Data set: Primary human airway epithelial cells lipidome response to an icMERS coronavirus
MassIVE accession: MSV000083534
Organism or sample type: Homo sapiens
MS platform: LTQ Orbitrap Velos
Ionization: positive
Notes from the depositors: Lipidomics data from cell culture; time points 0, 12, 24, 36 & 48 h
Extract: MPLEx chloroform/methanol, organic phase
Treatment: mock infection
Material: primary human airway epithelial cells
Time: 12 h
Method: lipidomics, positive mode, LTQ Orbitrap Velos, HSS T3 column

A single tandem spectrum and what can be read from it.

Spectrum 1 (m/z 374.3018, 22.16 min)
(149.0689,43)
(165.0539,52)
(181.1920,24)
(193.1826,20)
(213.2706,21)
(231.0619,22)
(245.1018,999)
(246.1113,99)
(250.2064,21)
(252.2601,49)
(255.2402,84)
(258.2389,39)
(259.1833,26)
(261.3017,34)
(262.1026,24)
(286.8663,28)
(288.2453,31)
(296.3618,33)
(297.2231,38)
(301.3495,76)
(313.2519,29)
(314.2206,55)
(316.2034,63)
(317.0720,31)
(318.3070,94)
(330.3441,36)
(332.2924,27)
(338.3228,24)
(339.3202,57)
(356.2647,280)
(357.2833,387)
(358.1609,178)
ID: Tentative composition C22H41NNaO2+. This ion alone may not settle the call.
